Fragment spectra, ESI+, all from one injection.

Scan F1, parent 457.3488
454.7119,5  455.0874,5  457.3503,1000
Ion formula probably C24H50NaO6+. This scan alone may not settle the call. Retention time: 8.6 min.

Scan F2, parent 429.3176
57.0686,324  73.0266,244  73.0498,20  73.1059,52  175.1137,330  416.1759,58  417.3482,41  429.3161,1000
Ion formula probably C22H46NaO6+. This scan alone may not settle the call. Retention time: 8.3 min.

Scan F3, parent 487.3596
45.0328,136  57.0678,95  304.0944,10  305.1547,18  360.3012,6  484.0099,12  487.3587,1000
Tentatively CCCCCCCCCCCCCOCCOCCOCCOCCOCCOCCO or a related isomer (C25H52O7, [M+Na]+). This scan alone may not settle the call. Estimated probability 0.50. Retention time: 8.2 min.
Chance of each structure for C25H52O7 [M+Na]+: 0.50 CCCCCCCCCCCCCOCCOCCOCCOCCOCCOCCO; 0.04 CC(C)CCCCCCCCCCOCCOCCOCCOCCOCCOCCO; 0.46 something else
Assigned peaks: m/z 45.0328 C2H5O+; m/z 305.1547 C12H26NaO7+; m/z 487.3587 precursor

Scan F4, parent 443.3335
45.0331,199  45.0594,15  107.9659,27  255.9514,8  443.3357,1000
Ion formula probably C23H48NaO6+. This scan alone may not settle the call. Estimated probability 0.67. Retention time: 8.4 min.
Chance of each structure for C23H48O6 [M+Na]+: 0.17 2-[2-[2-[2-(2-tridecoxyethoxy)ethoxy]ethoxy]ethoxy]ethanol, CCCCCCCCCCCCCOCCOCCOCCOCCOCCO; 0.83 something else
Assigned peaks: m/z 45.0331 C2H5O+; m/z 443.3357 precursor

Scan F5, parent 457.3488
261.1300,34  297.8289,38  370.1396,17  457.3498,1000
Ion formula probably C24H50NaO6+. This scan alone may not settle the call. Retention time: 7.8 min.

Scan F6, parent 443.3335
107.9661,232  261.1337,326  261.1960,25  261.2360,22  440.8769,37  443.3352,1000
Ion formula probably C23H48NaO6+. This scan alone may not settle the call. Retention time: 8.0 min.

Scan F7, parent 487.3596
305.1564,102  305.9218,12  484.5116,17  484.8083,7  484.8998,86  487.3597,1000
Ion formula probably C25H52NaO7+. This scan alone may not settle the call. Retention time: 8.7 min.

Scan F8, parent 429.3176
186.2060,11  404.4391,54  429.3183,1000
Ion formula probably C22H46NaO6+. This scan alone may not settle the call. Retention time: 8.2 min.

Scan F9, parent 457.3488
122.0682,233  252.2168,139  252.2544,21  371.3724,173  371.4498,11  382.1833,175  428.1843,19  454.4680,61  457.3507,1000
Ion formula probably C24H50NaO6+. This scan alone may not settle the call. Retention time: 8.3 min.

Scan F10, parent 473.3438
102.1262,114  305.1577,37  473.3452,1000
Ion formula probably C24H50NaO7+. This scan alone may not settle the call. Retention time: 8.5 min.

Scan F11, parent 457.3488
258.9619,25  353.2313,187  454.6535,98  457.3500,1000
Ion formula probably C24H50NaO6+. This scan alone may not settle the call. Retention time: 8.0 min.

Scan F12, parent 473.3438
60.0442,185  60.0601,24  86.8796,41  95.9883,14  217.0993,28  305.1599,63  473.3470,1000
Ion formula probably C24H50NaO7+. This scan alone may not settle the call. Retention time: 8.0 min.

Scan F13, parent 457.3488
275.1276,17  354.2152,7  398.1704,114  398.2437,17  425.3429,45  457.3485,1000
Ion formula probably C24H50NaO6+. This scan alone may not settle the call. Retention time: 8.4 min.

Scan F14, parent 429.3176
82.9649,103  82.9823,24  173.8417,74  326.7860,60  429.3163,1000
Ion formula probably C22H46NaO6+. This scan alone may not settle the call. Retention time: 8.6 min.

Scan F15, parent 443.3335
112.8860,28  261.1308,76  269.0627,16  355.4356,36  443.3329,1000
Ion formula probably C23H48NaO6+. Retention time: 8.7 min.

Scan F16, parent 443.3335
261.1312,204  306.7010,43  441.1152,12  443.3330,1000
Ion formula probably C23H48NaO6+. Class: Organooxygen compounds. Estimated probability 0.62. Retention time: 8.5 min.
Chance of each structure for C23H48O6 [M+Na]+: 0.35 2-[2-[2-[2-(2-tridecoxyethoxy)ethoxy]ethoxy]ethoxy]ethanol, CCCCCCCCCCCCCOCCOCCOCCOCCOCCO; 0.65 something else
Assigned peaks: m/z 261.1312 C10H22NaO6+; m/z 443.3330 precursor

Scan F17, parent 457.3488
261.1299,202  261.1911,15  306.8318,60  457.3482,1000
Ion formula probably C24H50NaO6+. This scan alone may not settle the call. Estimated probability 0.70. Retention time: 8.7 min.
Chance of each structure for C24H50O6 [M+Na]+: 0.24 CCCCCCCCCCCCCCOCCOCCOCCOCCOCCO; 0.76 something else
Assigned peaks: m/z 261.1299 C10H22NaO6+; m/z 457.3482 precursor

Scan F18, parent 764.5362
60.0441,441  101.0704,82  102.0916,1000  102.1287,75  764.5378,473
By mass alone: 102.0916 C5H12NO+, 101.0704 C4H9N2O+, 60.0441 C2H6NO+. Retention time: 8.7 min.

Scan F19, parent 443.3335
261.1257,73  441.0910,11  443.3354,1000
Ion formula probably C23H48NaO6+. This scan alone may not settle the call. Retention time: 7.9 min.

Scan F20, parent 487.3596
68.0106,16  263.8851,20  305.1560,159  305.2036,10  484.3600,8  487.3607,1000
Tentatively CCCCCCCCCCCCCOCCOCCOCCOCCOCCOCCO or a related isomer (C25H52O7, [M+Na]+). Class: Organooxygen compounds. Estimated probability 0.56. Retention time: 7.8 min.
Chance of each structure for C25H52O7 [M+Na]+: 0.56 CCCCCCCCCCCCCOCCOCCOCCOCCOCCOCCO; 0.04 CC(C)CCCCCCCCCCOCCOCCOCCOCCOCCOCCO; 0.40 something else
Assigned peaks: m/z 305.1560 C12H26NaO7+; m/z 487.3607 precursor

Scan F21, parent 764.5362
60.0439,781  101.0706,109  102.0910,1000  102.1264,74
By mass alone: 102.1264 C6H16N+, 101.0706 C4H9N2O+, 60.0439 C2H6NO+. Retention time: 8.6 min.

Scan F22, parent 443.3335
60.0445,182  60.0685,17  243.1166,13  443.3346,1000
Ion formula probably C23H48NaO6+. This scan alone may not settle the call. Retention time: 8.7 min.

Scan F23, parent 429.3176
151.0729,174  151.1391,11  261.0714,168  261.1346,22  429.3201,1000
Ion formula probably C22H46NaO6+. This scan alone may not settle the call. Retention time: 7.8 min.

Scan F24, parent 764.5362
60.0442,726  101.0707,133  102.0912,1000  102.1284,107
By mass alone: 102.1284 C6H16N+, 101.0707 C4H9N2O+, 60.0442 C2H6NO+. Retention time: 8.6 min.

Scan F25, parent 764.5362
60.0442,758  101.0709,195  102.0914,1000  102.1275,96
By mass alone: 102.1275 C6H16N+, 101.0709 C4H9N2O+, 60.0442 C2H6NO+. Retention time: 8.7 min.

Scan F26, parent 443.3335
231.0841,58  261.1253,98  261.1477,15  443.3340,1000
Ion formula probably C23H48NaO6+. This scan alone may not settle the call. Retention time: 8.2 min.

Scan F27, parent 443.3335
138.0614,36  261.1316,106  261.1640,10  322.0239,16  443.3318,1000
Ion formula probably C23H48NaO6+. This scan alone may not settle the call. Estimated probability 0.84. Retention time: 8.4 min.
Chance of each structure for C23H48O6 [M+Na]+: 0.19 2-[2-[2-[2-(2-tridecoxyethoxy)ethoxy]ethoxy]ethoxy]ethanol, CCCCCCCCCCCCCOCCOCCOCCOCCOCCO; 0.03 CC(C)CCCCCCCCCCOCCOCCOCCOCCOCCO; 0.03 CCCCCCCCCC(CCC)OCCOCCOCCOCCOCCO; 0.75 something else
Assigned peaks: m/z 261.1316 C10H22NaO6+; m/z 443.3318 precursor

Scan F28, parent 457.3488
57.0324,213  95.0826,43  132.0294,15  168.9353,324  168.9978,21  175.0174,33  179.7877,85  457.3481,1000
Ion formula probably C24H50NaO6+. This scan alone may not settle the call. Retention time: 8.5 min.

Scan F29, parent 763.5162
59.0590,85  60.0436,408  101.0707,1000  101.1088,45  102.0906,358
By mass alone: 101.0707 C4H9N2O+, 60.0436 C2H6NO+, 59.0590 C2H7N2+. Retention time: 8.7 min.

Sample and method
Organism: Thapsia garganica
Preparation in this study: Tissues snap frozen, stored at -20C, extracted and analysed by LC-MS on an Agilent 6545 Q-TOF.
Dataset: Thapsia Chemical Defense
